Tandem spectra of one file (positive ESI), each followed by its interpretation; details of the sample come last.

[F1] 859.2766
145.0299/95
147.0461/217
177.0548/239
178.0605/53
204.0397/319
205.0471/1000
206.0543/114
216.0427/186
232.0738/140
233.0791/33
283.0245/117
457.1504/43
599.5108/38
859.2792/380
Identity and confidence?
Best ion formula, uncertain: C43H48NaO17+. (p = 0.63). Retention 240 s.
Assigned peaks: 177.0548 = C10H9O3+; 204.0397 = C9H9NaO4+•; 205.0471 = C9H10NaO4+; 206.0543 = C9H11NaO4+•; 216.0427 = C12H8O4+•; 232.0738 = C13H12O4+•; 859.2792 = C43H48NaO17+ precursor

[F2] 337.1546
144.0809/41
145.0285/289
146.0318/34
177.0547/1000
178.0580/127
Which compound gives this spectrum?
[M+H]+ of C20H20N2O3, probably COc1cc(C=CC(=O)NCCc2c[nH]c3ccccc23)ccc1O. (p = 0.76). Retention 233 s.
Structure candidates for C20H20N2O3 [M+H]+, most likely first: COc1cc(C=CC(=O)NCCc2c[nH]c3ccccc23)ccc1O, p=0.76; none of these, p=0.24
Assigned peaks: 144.0809 = C10H10N+; 145.0285 = C9H5O2+; 177.0547 = C10H9O3+ feruloyl acylium

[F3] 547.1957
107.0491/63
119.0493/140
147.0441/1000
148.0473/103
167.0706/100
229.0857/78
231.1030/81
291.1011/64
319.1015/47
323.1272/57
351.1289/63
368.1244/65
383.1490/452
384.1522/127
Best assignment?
C31H31O9+; most likely C31H30O9 as [M+H]+. No structure assigned. (p = 0.74). Retention 244 s.
Assigned peaks: 107.0491 = C7H7O+; 119.0493 = C8H7O+; 147.0441 = C9H7O2+; 167.0706 = C9H11O3+; 229.0857 = C14H13O3+; 231.1030 = C14H15O3+; 291.1011 = C19H15O3+; 319.1015 = C13H19O9+; 323.1272 = C20H19O4+; 383.1490 = C22H23O6+

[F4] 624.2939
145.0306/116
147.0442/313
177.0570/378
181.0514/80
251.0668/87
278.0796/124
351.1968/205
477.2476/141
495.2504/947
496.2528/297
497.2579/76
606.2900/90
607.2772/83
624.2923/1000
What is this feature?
Best ion formula, uncertain: C28H47N3NaO9S+. Likely class: Carboxylic acids and derivatives. A better scan would help confirm this. (p = 0.80). Retention 243 s.
Assigned peaks: 147.0442 = C9H7O2+; 495.2504 = C23H40N2NaO6S+; 624.2923 = C28H47N3NaO9S+ precursor

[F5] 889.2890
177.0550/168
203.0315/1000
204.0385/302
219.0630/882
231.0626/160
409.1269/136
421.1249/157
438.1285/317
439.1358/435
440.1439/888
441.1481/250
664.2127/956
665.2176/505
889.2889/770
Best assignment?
C44H50NaO18+; most likely C44H50O18 as [M+Na]+. No structure assigned. Likely class: Furanoid lignans. (p = 0.80). Retention 233 s.
Structure candidates for C44H50O18 [M+Na]+, most likely first: COc1cc(C(=O)C(CO)Oc2c(OC)cc(C3OCC4C(c5cc(OC)c(OC(CO)C(=O)c6cc(OC)c(O)c(OC)c6)c(OC)c5)OCC34)cc2OC)cc(OC)c1O (in silico), p=0.20; none of these, p=0.80
Assigned peaks: 177.0550 = C10H9O3+; 203.0315 = C9H8NaO4+; 204.0385 = C9H9NaO4+•; 219.0630 = C10H12NaO4+; 231.0626 = C11H12NaO4+; 665.2176 = C33H38NaO13+; 889.2889 = C44H50NaO18+ precursor

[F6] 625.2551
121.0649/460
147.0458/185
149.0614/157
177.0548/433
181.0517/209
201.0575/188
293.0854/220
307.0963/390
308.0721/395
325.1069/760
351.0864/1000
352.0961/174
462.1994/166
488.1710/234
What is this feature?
[M+H]+ of C36H36N2O8; probably Grossamide or its isomer, COc1cc(C2Oc3c(OC)cc(C=CC(=O)NCCc4ccc(O)cc4)cc3C2C(=O)NCCc2ccc(O)cc2)ccc1O or a near isomer. (p = 0.75). Retention 240 s.
Structure candidates for C36H36N2O8 [M+H]+, most likely first: Grossamide or its isomer, COc1cc(C2Oc3c(OC)cc(C=CC(=O)NCCc4ccc(O)cc4)cc3C2C(=O)NCCc2ccc(O)cc2)ccc1O, p=0.24; COc1cc(C=C(C(=O)NCCc2ccc(O)cc2)C(=Cc2ccc(O)c(OC)c2)C(=O)NCCc2ccc(O)cc2)ccc1O, p=0.04; none of these, p=0.72
Assigned peaks: 121.0649 = C8H9O+; 177.0548 = C10H9O3+; 181.0517 = C12H7NO+•; 293.0854 = C21H11NO+•; 307.0963 = C19H15O4+; 325.1069 = C19H17O5+; 351.0864 = C20H15O6+; 352.0961 = C23H14NO3+; 488.1710 = C28H26NO7+

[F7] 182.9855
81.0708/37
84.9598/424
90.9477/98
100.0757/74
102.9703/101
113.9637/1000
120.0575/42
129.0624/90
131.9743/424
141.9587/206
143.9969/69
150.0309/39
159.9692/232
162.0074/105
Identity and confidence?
Reads as inorganic or metal-containing ion. (p = 0.80). Retention 239 s.

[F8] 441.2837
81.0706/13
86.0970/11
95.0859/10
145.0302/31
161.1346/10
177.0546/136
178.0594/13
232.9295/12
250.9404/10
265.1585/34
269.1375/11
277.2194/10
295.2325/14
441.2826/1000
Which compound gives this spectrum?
Low-mass fragments fit 95.0859 C7H11+, 86.0970 C5H12N+, 81.0706 C6H9+. Retention 240 s.

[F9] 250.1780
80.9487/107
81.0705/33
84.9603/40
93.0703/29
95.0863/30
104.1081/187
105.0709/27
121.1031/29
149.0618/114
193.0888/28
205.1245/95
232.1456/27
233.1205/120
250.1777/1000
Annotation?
Composition C13H25NNaO2+; not identified further. Another ion of the same compound would help confirm this. Retention 242 s.

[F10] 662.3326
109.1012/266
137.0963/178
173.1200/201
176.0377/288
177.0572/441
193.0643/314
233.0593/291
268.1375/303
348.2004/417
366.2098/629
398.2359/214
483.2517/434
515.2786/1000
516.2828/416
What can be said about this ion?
Low-mass fragments fit 109.1012 C8H13+. Retention 234 s.

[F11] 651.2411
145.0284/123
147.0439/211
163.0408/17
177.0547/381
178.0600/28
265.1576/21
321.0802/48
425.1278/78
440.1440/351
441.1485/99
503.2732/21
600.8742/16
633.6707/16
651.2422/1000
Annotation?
[M+Na]+ of C33H40O12; a weak lead is COc1cc(C(OC)C(CO)Oc2c(OC)cc(C3OCC4C(c5cc(OC)c(O)c(OC)c5)OCC34)cc2OC)ccc1O or something close to it. Likely class: Furanoid lignans. A better scan would help confirm this. (p = 0.51). Retention 232 s.
Structure candidates for C33H40O12 [M+Na]+, most likely first: COc1cc(C(OC)C(CO)Oc2c(OC)cc(C3OCC4C(c5cc(OC)c(O)c(OC)c5)OCC34)cc2OC)ccc1O, p=0.25; COc1cc(C(O)C(C)Oc2c(OC)cc(C3OCC4C(c5cc(OC)c(O)c(OC)c5)OCC34)cc2OC)cc(OC)c1O (in silico), p=0.03; none of these, p=0.72
Assigned peaks: 145.0284 = C9H5O2+; 147.0439 = C9H7O2+; 177.0547 = C10H9O3+; 651.2422 = C33H40NaO12+ precursor

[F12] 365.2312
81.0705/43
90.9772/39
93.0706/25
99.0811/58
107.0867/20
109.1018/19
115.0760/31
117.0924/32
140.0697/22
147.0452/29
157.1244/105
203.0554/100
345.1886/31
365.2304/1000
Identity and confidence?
Composition C21H33O5+; not identified further. A better scan would help confirm this. Retention 244 s.

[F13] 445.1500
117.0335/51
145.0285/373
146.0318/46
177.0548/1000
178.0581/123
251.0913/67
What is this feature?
[M+H]+ of C23H24O9; best candidate, uncertain: Diferuloyl glycerol, COc1cc(C=CC(=O)OCC(O)COC(=O)C=Cc2ccc(O)c(OC)c2)ccc1O. Likely class: Cinnamic acids and derivatives. (p = 0.61). Retention 231 s.
Structure candidates for C23H24O9 [M+H]+, most likely first: Diferuloyl glycerol, COc1cc(C=CC(=O)OCC(O)COC(=O)C=Cc2ccc(O)c(OC)c2)ccc1O, p=0.61; 1,2-diferuloyl-glycerol, COc1cc(C=CC(=O)OCC(CO)OC(=O)C=Cc2ccc(O)c(OC)c2)ccc1O, p=0.26; none of these, p=0.13
Assigned peaks: 117.0335 = C8H5O+; 145.0285 = C9H5O2+; 177.0548 = C10H9O3+; 251.0913 = C13H15O5+

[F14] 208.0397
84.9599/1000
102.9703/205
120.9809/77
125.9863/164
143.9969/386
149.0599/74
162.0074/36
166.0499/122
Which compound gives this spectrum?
Reads as calcium adduct ion (CaC7H10N3O2+). (p = 0.80). Retention 239 s.

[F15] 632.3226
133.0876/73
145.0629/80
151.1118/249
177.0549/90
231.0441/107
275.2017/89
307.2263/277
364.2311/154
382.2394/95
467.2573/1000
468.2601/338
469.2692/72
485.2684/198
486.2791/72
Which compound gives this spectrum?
Best ion formula, uncertain: C29H50N3O10S+. A better scan would help confirm this. (p = 0.81). Retention 239 s.
Assigned peaks: 151.1118 = C10H15O+; 177.0549 = C10H9O3+; 275.2017 = C18H27O2+; 307.2263 = C19H31O3+; 469.2692 = C27H37N2O5+; 485.2684 = C24H41N2O6S+

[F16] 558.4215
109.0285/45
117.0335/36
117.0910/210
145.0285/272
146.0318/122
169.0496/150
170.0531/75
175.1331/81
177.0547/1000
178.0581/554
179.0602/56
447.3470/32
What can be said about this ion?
[M+NH4]+ of C27H56O10; best candidate, uncertain: PPG (9), CC(O)COC(C)COC(C)COC(C)COC(C)COC(C)COC(C)COC(C)COC(C)CO. (p = 0.53). Retention 248 s.
Structure candidates for C27H56O10 [M+NH4]+, most likely first: PPG (9), CC(O)COC(C)COC(C)COC(C)COC(C)COC(C)COC(C)COC(C)COC(C)CO, p=0.53; none of these, p=0.47
Assigned peaks: 109.0285 = C6H5O2+; 117.0910 = C6H13O2+; 145.0285 = C9H5O2+; 169.0496 = C8H9O4+; 175.1331 = C9H19O3+; 177.0547 = C10H9O3+

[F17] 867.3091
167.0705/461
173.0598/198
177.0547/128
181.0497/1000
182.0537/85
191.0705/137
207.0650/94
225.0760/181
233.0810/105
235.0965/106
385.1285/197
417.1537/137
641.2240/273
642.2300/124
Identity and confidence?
C44H51O18+; most likely C44H50O18 as [M+H]+. No structure assigned. (p = 0.84). Retention 234 s.
Structure candidates for C44H50O18 [M+H]+, most likely first: COc1cc(C(=O)C(CO)Oc2c(OC)cc(C3OCC4C(c5cc(OC)c(OC(CO)C(=O)c6cc(OC)c(O)c(OC)c6)c(OC)c5)OCC34)cc2OC)cc(OC)c1O (in silico), p=0.13; none of these, p=0.87
Assigned peaks: 167.0705 = C9H11O3+; 173.0598 = C11H9O2+; 177.0547 = C10H9O3+; 181.0497 = C9H9O4+; 191.0705 = C11H11O3+; 207.0650 = C11H11O4+; 225.0760 = C11H13O5+; 233.0810 = C13H13O4+; 235.0965 = C13H15O4+; 385.1285 = C21H21O7+; 417.1537 = C22H25O8+; 641.2240 = C33H37O13+

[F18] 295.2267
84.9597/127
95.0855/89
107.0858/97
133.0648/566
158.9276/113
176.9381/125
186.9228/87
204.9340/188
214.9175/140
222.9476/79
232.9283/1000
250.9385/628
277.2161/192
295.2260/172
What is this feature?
Best ion formula, uncertain: C18H31O3+. Some main peaks are unassigned, so the spectrum may be mixed. Retention 241 s.

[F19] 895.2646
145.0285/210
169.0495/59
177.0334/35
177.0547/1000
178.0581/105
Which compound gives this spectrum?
Best ion formula, uncertain: C44H47O20+. (p = 0.53). Retention 243 s.
Assigned peaks: 145.0285 = C9H5O2+; 169.0495 = C8H9O4+; 177.0547 = C10H9O3+

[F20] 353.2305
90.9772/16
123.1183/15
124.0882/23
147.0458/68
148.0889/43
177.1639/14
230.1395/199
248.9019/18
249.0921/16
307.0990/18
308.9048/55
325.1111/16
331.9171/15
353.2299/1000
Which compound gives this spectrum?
Best ion formula, uncertain: C18H34NaO5+. The call may need more than this one scan. Retention 239 s.

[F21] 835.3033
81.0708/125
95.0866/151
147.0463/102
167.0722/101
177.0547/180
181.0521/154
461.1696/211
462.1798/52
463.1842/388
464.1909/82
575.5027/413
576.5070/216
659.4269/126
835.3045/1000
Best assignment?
Low-mass fragments fit 95.0866 C7H11+, 81.0708 C6H9+. Retention 233 s.

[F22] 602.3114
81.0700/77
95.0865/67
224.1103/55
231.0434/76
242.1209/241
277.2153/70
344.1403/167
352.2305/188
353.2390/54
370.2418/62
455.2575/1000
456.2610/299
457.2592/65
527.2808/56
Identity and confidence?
Low-mass fragments fit 95.0865 C7H11+, 81.0700 C6H9+. Retention 247 s.

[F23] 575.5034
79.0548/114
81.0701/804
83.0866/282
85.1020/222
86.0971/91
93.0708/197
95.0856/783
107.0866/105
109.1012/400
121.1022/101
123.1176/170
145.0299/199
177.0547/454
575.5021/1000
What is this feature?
Low-mass fragments fit 123.1176 C9H15+, 121.1022 C9H13+, 109.1012 C8H13+, 107.0866 C8H11+, 95.0856 C7H11+, 93.0708 C7H9+, 86.0971 C5H12N+, 85.1020 C6H13+, 83.0866 C6H11+, 81.0701 C6H9+, 79.0548 C6H7+. Retention 241 s.

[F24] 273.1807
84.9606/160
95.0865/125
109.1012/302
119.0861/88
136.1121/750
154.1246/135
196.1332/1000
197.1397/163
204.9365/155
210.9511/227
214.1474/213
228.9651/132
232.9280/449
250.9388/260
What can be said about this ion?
C13H25N2O4+; most likely C13H21NO4 as [M+NH4]+. No structure assigned. (p = 0.80). Retention 233 s.
Assigned peaks: 95.0865 = C7H11+; 109.1012 = C8H13+; 119.0861 = C9H11+; 136.1121 = C9H14N+; 196.1332 = C11H18NO2+

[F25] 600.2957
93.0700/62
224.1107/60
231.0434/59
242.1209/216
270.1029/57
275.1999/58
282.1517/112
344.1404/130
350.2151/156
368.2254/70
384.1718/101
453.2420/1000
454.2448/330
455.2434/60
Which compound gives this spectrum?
Low-mass fragments fit 93.0700 C7H9+. Retention 233 s.

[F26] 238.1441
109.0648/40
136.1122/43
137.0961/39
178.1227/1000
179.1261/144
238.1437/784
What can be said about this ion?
C13H20NO3+; most likely C13H19NO3 as [M+H]+. No structure assigned. (p = 0.77). Retention 240 s.
Assigned peaks: 136.1122 = C9H14N+; 178.1227 = C11H16NO+; 238.1437 = C13H20NO3+ precursor

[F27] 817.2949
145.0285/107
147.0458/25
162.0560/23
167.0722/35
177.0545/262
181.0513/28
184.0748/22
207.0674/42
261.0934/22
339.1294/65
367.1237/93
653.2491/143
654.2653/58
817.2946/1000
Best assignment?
Best ion formula, uncertain: C44H46N2NaO12+. Another ion of the same compound would help confirm this. (p = 0.65). Retention 234 s.
Assigned peaks: 145.0285 = C9H5O2+; 162.0560 = C9H8NO2+; 167.0722 = C12H9N+•; 177.0545 = C10H9O3+; 181.0513 = C12H7NO+•; 184.0748 = C12H10NO+; 207.0674 = C14H9NO+•; 817.2946 = C44H46N2NaO12+ precursor

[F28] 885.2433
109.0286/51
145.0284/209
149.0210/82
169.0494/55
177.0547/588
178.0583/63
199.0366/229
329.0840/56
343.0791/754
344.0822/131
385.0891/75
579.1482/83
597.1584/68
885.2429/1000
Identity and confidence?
[M+Na]+ of C40H46O21; a weak lead is COc1cc(C=CC(=O)OCC2OC(COC(C)=O)(OC3OC(COC(C)=O)C(O)C(OC(C)=O)C3OC(C)=O)C(OC(=O)C=Cc3ccc(O)c(OC)c3)C2O)ccc1O or something close to it. (p = 0.53). Retention 248 s.
Structure candidates for C40H46O21 [M+Na]+, most likely first: COc1cc(C=CC(=O)OCC2OC(COC(C)=O)(OC3OC(COC(C)=O)C(OC(C)=O)C(O)C3OC(C)=O)C(OC(=O)C=Cc3ccc(O)c(OC)c3)C2O)ccc1O, p=0.30; COc1cc(C=CC(=O)OCC2OC(COC(C)=O)(OC3OC(COC(C)=O)C(O)C(OC(C)=O)C3OC(C)=O)C(OC(=O)C=Cc3ccc(O)c(OC)c3)C2O)ccc1O, p=0.19; COc1cc(C=CC(=O)OCC2OC(COC(C)=O)(OC3OC(COC(C)=O)C(OC(C)=O)C(OC(C)=O)C3O)C(OC(=O)C=Cc3ccc(O)c(OC)c3)C2O)ccc1O, p=0.12; COc1cc(C=CC(=O)OCC2OC(CO)(OC3OC(COC(C)=O)C(OC(C)=O)C(OC(C)=O)C3OC(C)=O)C(OC(=O)C=Cc3ccc(O)c(OC)c3)C2O)ccc1O, p=0.06; none of these, p=0.33
Assigned peaks: 109.0286 = C6H5O2+; 145.0284 = C9H5O2+; 149.0210 = C6H6NaO3+; 169.0494 = C8H9O4+; 177.0547 = C10H9O3+; 199.0366 = C10H8NaO3+; 329.0840 = C12H18NaO9+; 385.0891 = C18H18NaO8+; 885.2429 = C40H46NaO21+ precursor

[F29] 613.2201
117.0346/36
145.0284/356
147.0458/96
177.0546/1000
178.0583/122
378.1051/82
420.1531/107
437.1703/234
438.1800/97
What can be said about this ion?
Best ion formula, uncertain: C34H33N2O9+. (p = 0.63). Retention 241 s.
Assigned peaks: 145.0284 = C9H5O2+; 177.0546 = C10H9O3+; 437.1703 = C24H25N2O6+

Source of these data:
Source: Zea mays
MS platform: Q-Exactive
Preparation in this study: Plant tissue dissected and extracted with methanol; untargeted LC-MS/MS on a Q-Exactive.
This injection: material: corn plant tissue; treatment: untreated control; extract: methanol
Study: Corn-Bacillus Interaction V
